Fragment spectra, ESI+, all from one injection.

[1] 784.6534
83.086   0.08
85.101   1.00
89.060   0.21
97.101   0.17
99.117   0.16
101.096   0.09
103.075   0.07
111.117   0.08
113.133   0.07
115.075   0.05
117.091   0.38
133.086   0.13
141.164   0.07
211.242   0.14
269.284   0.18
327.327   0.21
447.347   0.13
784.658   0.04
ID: Ion formula probably C42H90NO11+. A better scan would help confirm this. Eluted at 6.9 min.
Peaks:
m/z 83.086 C6H11+
m/z 85.101 C6H13+
m/z 97.101 C7H13+
m/z 99.117 C7H15+
m/z 101.096 C6H13O+
m/z 103.075 C5H11O2+
m/z 111.117 C8H15+
m/z 113.133 C8H17+
m/z 115.075 C6H11O2+
m/z 117.091 C6H13O2+
m/z 141.164 C10H21+
m/z 211.242 C15H31+
m/z 269.284 C18H37O+
m/z 327.327 C21H43O2+
m/z 784.658 C42H90NO11+ (precursor)

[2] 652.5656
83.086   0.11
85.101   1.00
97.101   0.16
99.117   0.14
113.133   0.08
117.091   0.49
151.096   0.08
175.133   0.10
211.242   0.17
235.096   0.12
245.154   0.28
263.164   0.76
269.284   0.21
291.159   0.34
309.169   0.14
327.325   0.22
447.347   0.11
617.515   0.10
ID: By mass alone: 113.133 C8H17+, 99.117 C7H15+, 97.101 C7H13+, 85.101 C6H13+, 83.086 C6H11+. Formula: undetermined. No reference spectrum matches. Eluted at 7.0 min.

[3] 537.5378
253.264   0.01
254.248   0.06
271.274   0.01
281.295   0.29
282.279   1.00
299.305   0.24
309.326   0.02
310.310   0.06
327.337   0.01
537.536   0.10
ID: [M+H]+ of C34H68N2O2; a weak lead is N-[2-(hexadecanoylamino)ethyl]hexadecanamide, CCCCCCCCCCCCCCCC(=O)NCCNC(=O)CCCCCCCCCCCCCCC or something close to it. Likely class: Fatty Acyls. Eluted at 7.1 min.
Chance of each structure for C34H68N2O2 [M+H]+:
N-[2-(hexadecanoylamino)ethyl]hexadecanamide, CCCCCCCCCCCCCCCC(=O)NCCNC(=O)CCCCCCCCCCCCCCC, p=0.57
CCCCCCCCCCCCCCCCCC(=O)NCCNC(=O)CCCCCCCCCCCCC (in silico), p=0.04
something else, p=0.39
Peaks:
m/z 254.248 C16H32NO+
m/z 281.295 C18H37N2+
m/z 282.279 C18H36NO+
m/z 299.305 C18H39N2O+
m/z 310.310 C20H40NO+
m/z 537.536 C34H69N2O2+ (precursor)

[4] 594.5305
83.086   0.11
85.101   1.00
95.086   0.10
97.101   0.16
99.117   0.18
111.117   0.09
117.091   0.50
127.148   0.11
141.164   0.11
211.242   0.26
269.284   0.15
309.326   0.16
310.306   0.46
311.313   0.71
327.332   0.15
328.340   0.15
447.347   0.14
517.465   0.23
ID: By mass alone: 141.164 C10H21+, 127.148 C9H19+, 111.117 C8H15+, 99.117 C7H15+, 97.101 C7H13+, 95.086 C7H11+, 85.101 C6H13+, 83.086 C6H11+. Formula: undetermined. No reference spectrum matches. Eluted at 6.9 min.

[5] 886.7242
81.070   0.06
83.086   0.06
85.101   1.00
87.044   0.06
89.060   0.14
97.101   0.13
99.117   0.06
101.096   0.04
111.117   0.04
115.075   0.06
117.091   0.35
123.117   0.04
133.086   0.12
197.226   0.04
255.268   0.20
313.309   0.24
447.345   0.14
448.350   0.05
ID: By mass alone: 99.117 C7H15+, 97.101 C7H13+, 89.060 C4H9O2+, 87.044 C4H7O2+, 85.101 C6H13+, 83.086 C6H11+, 81.070 C6H9+. Formula: undetermined. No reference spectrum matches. Eluted at 7.1 min.

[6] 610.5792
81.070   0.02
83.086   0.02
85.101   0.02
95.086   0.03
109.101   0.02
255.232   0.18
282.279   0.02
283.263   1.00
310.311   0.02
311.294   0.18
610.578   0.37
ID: Ion formula probably C38H76NO4+. Eluted at 6.9 min.
Chance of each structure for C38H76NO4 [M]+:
bis(2-hexadecanoyloxyethyl)-dimethylazanium, CCCCCCCCCCCCCCCC(=O)OCC[N+](C)(C)CCOC(=O)CCCCCCCCCCCCCCC, p=0.36
something else, p=0.64
Peaks:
m/z 255.232 C16H31O2+
m/z 283.263 C18H35O2+
m/z 311.294 C20H39O2+
m/z 610.578 C38H76NO4+ (precursor)

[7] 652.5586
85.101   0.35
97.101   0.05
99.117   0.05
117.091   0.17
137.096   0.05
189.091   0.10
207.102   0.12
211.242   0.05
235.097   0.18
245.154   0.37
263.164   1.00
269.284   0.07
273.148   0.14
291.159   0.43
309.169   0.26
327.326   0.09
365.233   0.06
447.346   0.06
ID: By mass alone: 97.101 C7H13+, 85.101 C6H13+. Formula: undetermined. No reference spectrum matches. Eluted at 7.0 min.

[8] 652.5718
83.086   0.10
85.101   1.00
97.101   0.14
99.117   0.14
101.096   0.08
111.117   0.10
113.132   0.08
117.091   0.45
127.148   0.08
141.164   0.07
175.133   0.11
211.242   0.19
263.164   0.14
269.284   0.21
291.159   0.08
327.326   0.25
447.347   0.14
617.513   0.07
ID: By mass alone: 141.164 C10H21+, 127.148 C9H19+, 113.132 C8H17+, 111.117 C8H15+, 99.117 C7H15+, 97.101 C7H13+, 85.101 C6H13+, 83.086 C6H11+. Formula: undetermined. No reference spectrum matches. Eluted at 7.1 min.

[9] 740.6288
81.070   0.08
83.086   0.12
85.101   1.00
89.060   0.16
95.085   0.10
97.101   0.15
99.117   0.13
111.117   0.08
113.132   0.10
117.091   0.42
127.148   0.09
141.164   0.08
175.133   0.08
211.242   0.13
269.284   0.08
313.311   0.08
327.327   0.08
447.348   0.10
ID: Ion formula probably C40H86NO10+. Eluted at 7.0 min.
Chance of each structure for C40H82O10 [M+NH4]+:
CCCCCCCCCCCCCOCC(C)OCC(C)OCC(C)OCC(C)OCC(C)OCC(C)OCC(C)OCC(C)OCC(C)O (in silico), p=0.13
something else, p=0.87
Peaks:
m/z 81.070 C6H9+
m/z 83.086 C6H11+
m/z 85.101 C6H13+
m/z 95.085 C7H11+
m/z 97.101 C7H13+
m/z 99.117 C7H15+
m/z 111.117 C8H15+
m/z 113.132 C8H17+
m/z 117.091 C6H13O2+
m/z 127.148 C9H19+
m/z 141.164 C10H21+
m/z 175.133 C9H19O3+
m/z 211.242 C15H31+
m/z 269.284 C18H37O+
m/z 313.311 C20H41O2+
m/z 327.327 C21H43O2+

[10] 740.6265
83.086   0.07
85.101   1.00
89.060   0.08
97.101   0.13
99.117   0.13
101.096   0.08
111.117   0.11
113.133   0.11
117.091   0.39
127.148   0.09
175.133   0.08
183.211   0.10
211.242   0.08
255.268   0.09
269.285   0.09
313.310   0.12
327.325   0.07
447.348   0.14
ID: Ion formula probably C40H86NO10+. Eluted at 7.0 min.
Chance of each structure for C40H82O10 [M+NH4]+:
CCCCCCCCCCCCCOCC(C)OCC(C)OCC(C)OCC(C)OCC(C)OCC(C)OCC(C)OCC(C)OCC(C)O (in silico), p=0.13
something else, p=0.87
Peaks:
m/z 83.086 C6H11+
m/z 85.101 C6H13+
m/z 97.101 C7H13+
m/z 99.117 C7H15+
m/z 101.096 C6H13O+
m/z 111.117 C8H15+
m/z 113.133 C8H17+
m/z 117.091 C6H13O2+
m/z 127.148 C9H19+
m/z 175.133 C9H19O3+
m/z 183.211 C13H27+
m/z 211.242 C15H31+
m/z 255.268 C17H35O+
m/z 269.285 C18H37O+
m/z 313.310 C20H41O2+
m/z 327.325 C21H43O2+

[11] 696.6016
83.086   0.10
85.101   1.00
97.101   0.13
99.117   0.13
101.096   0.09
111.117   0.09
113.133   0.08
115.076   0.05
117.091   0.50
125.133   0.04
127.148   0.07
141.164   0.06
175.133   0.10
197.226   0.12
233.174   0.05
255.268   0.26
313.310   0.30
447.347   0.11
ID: Ion C38H82NO9+, likely [M+NH4]+ of C38H78O9; structure open. Eluted at 7.0 min.
Chance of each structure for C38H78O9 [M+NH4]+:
CCCCCCCCCCCCCCOCC(C)OCC(C)OCC(C)OCC(C)OCC(C)OCC(C)OCC(C)OCC(C)O (in silico), p=0.19
something else, p=0.81
Peaks:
m/z 83.086 C6H11+
m/z 85.101 C6H13+
m/z 97.101 C7H13+
m/z 99.117 C7H15+
m/z 101.096 C6H13O+
m/z 111.117 C8H15+
m/z 113.133 C8H17+
m/z 115.076 C6H11O2+
m/z 117.091 C6H13O2+
m/z 125.133 C9H17+
m/z 127.148 C9H19+
m/z 141.164 C10H21+
m/z 175.133 C9H19O3+
m/z 197.226 C14H29+
m/z 233.174 C12H25O4+
m/z 255.268 C17H35O+
m/z 313.310 C20H41O2+

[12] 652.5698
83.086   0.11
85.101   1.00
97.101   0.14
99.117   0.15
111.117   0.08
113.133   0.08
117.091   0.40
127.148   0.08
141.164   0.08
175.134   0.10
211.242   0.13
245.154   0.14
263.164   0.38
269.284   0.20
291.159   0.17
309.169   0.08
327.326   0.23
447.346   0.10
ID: By mass alone: 141.164 C10H21+, 127.148 C9H19+, 113.133 C8H17+, 111.117 C8H15+, 99.117 C7H15+, 97.101 C7H13+, 85.101 C6H13+, 83.086 C6H11+. Formula: undetermined. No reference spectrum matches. Eluted at 7.1 min.

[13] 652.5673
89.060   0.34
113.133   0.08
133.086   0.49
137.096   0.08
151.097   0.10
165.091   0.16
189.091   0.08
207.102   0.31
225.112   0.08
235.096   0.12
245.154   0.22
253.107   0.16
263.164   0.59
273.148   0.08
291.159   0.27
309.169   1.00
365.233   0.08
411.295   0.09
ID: By mass alone: 113.133 C8H17+, 89.060 C4H9O2+. Possible markers: 89.060 (polyethylene glycol unit). Formula: undetermined. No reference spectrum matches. Eluted at 6.9 min.

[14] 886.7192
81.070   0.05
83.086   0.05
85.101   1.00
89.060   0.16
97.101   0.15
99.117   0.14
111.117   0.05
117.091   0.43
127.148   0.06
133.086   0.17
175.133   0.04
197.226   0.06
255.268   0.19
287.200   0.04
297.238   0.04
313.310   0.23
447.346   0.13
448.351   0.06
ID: By mass alone: 127.148 C9H19+, 99.117 C7H15+, 97.101 C7H13+, 89.060 C4H9O2+, 85.101 C6H13+, 83.086 C6H11+. Possible markers: 89.060 (polyethylene glycol unit). Formula: undetermined. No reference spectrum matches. Eluted at 7.1 min.

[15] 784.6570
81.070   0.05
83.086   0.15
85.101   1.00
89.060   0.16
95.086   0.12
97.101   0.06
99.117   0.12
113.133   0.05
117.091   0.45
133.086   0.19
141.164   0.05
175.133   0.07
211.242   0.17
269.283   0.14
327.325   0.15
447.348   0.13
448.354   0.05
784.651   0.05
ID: By mass alone: 99.117 C7H15+, 97.101 C7H13+, 95.086 C7H11+, 89.060 C4H9O2+, 85.101 C6H13+, 83.086 C6H11+, 81.070 C6H9+. Possible markers: 89.060 (polyethylene glycol unit). Formula: undetermined. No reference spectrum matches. Eluted at 7.0 min.

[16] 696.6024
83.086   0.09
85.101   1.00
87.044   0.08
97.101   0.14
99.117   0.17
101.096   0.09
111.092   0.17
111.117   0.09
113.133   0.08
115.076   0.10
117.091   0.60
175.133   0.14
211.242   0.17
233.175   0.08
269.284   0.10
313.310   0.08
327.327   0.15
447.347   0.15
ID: Ion C38H82NO9+, likely [M+NH4]+ of C38H78O9; structure open. Eluted at 7.1 min.
Chance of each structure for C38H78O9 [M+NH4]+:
CCCCCCCCCCCCCCOCC(C)OCC(C)OCC(C)OCC(C)OCC(C)OCC(C)OCC(C)OCC(C)O (in silico), p=0.19
something else, p=0.81
Peaks:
m/z 83.086 C6H11+
m/z 85.101 C6H13+
m/z 87.044 C4H7O2+
m/z 97.101 C7H13+
m/z 99.117 C7H15+
m/z 101.096 C6H13O+
m/z 111.117 C8H15+
m/z 113.133 C8H17+
m/z 115.076 C6H11O2+
m/z 117.091 C6H13O2+
m/z 175.133 C9H19O3+
m/z 211.242 C15H31+
m/z 233.175 C12H25O4+
m/z 269.284 C18H37O+
m/z 313.310 C20H41O2+
m/z 327.327 C21H43O2+

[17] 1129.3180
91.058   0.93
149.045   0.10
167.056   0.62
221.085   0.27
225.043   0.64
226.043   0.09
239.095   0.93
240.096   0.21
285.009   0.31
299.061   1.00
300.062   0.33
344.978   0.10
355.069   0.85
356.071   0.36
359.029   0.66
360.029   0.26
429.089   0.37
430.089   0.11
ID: Reads as siloxane background ion. Eluted at 7.0 min.

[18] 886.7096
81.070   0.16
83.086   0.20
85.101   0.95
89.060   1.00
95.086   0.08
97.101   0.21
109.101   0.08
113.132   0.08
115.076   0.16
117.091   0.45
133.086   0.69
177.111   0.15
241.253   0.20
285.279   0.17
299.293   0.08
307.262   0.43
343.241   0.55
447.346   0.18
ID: By mass alone: 113.132 C8H17+, 109.101 C8H13+, 97.101 C7H13+, 95.086 C7H11+, 89.060 C4H9O2+, 85.101 C6H13+, 83.086 C6H11+, 81.070 C6H9+. Possible markers: 89.060 (polyethylene glycol unit). Formula: undetermined. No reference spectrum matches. Eluted at 7.0 min.

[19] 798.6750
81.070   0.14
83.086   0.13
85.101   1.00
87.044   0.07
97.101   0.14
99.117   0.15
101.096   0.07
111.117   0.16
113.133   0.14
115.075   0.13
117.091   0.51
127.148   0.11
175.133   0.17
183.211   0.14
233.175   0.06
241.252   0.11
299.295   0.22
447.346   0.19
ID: By mass alone: 127.148 C9H19+, 113.133 C8H17+, 111.117 C8H15+, 99.117 C7H15+, 97.101 C7H13+, 87.044 C4H7O2+, 85.101 C6H13+, 83.086 C6H11+, 81.070 C6H9+. Formula: undetermined. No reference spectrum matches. Eluted at 6.9 min.

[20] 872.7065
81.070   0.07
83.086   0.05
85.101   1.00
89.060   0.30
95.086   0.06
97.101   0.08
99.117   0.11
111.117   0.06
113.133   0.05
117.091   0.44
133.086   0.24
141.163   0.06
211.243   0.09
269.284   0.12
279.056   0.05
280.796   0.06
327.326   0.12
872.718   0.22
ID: Ion formula probably C46H98NO13+. Eluted at 6.9 min.
Chance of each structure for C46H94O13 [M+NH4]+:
CCCCCCCCCCCCCOCC(C)OCC(C)OCC(C)OCC(C)OCC(C)OCC(C)OCC(C)OCC(C)OCC(C)OCCOCCOCCO (in silico), p=0.15
something else, p=0.85
Peaks:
m/z 81.070 C6H9+
m/z 83.086 C6H11+
m/z 85.101 C6H13+
m/z 95.086 C7H11+
m/z 97.101 C7H13+
m/z 99.117 C7H15+
m/z 111.117 C8H15+
m/z 113.133 C8H17+
m/z 117.091 C6H13O2+
m/z 141.163 C10H21+
m/z 211.243 C15H31+
m/z 269.284 C18H37O+
m/z 279.056 C6H15O12+
m/z 327.326 C21H43O2+

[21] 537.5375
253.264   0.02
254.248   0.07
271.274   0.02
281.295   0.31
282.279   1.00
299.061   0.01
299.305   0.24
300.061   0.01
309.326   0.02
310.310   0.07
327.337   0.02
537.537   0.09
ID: [M+H]+ of C34H68N2O2; a weak lead is N-[2-(hexadecanoylamino)ethyl]hexadecanamide, CCCCCCCCCCCCCCCC(=O)NCCNC(=O)CCCCCCCCCCCCCCC or something close to it. Likely class: Fatty Acyls. Eluted at 7.0 min.
Chance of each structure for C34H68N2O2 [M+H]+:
N-[2-(hexadecanoylamino)ethyl]hexadecanamide, CCCCCCCCCCCCCCCC(=O)NCCNC(=O)CCCCCCCCCCCCCCC, p=0.57
CCCCCCCCCCCCCCCCCC(=O)NCCNC(=O)CCCCCCCCCCCCC (in silico), p=0.04
something else, p=0.39
Peaks:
m/z 254.248 C16H32NO+
m/z 281.295 C18H37N2+
m/z 282.279 C18H36NO+
m/z 299.305 C18H39N2O+
m/z 310.310 C20H40NO+
m/z 537.537 C34H69N2O2+ (precursor)

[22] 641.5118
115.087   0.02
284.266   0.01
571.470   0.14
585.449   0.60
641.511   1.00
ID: Ion C39H70NaO5+, likely [M+Na]+ of C39H70O5; structure open. This ion alone may not settle the call. Eluted at 7.1 min.
Peaks:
m/z 585.449 C35H62NaO5+ (loss of C4H8)
m/z 641.511 C39H70NaO5+ (precursor)

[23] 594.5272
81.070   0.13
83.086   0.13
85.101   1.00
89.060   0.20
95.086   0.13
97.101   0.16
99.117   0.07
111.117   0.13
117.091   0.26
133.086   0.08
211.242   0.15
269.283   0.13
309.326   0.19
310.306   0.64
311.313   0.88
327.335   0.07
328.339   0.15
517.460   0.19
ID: By mass alone: 111.117 C8H15+, 99.117 C7H15+, 97.101 C7H13+, 95.086 C7H11+, 89.060 C4H9O2+, 85.101 C6H13+, 83.086 C6H11+, 81.070 C6H9+. Possible markers: 89.060 (polyethylene glycol unit). Formula: undetermined. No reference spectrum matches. Eluted at 6.9 min.

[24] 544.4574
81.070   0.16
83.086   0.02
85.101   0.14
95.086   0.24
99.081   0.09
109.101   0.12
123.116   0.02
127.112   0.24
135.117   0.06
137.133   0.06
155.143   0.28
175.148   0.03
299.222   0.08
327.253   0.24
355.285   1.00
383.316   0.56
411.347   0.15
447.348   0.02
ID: Ion formula probably C31H62NO6+. Eluted at 7.0 min.
Peaks:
m/z 81.070 C6H9+
m/z 85.101 C6H13+
m/z 95.086 C7H11+
m/z 99.081 C6H11O+
m/z 109.101 C8H13+
m/z 127.112 C8H15O+
m/z 135.117 C10H15+
m/z 137.133 C10H17+
m/z 155.143 C10H19O+
m/z 299.222 C17H31O4+
m/z 327.253 C19H35O4+
m/z 355.285 C21H39O4+
m/z 383.316 C23H43O4+
m/z 411.347 C25H47O4+

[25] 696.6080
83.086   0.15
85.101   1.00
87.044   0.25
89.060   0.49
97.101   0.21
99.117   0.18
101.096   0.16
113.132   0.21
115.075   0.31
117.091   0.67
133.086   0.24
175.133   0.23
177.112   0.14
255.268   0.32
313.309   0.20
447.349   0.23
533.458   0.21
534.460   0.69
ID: By mass alone: 113.132 C8H17+, 99.117 C7H15+, 97.101 C7H13+, 89.060 C4H9O2+, 87.044 C4H7O2+, 85.101 C6H13+, 83.086 C6H11+. Possible markers: 89.060 (polyethylene glycol unit). Formula: undetermined. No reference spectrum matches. Eluted at 6.9 min.

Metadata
Organism or sample type: Amycolatopsis
Acquired on: Q-Exactive
Study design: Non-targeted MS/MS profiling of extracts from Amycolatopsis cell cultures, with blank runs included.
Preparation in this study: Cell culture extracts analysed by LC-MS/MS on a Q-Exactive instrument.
Material: cell culture extract
Method: Q-Exactive LC-MS/MS
Study: Amycolatopsis Extracts
Accession: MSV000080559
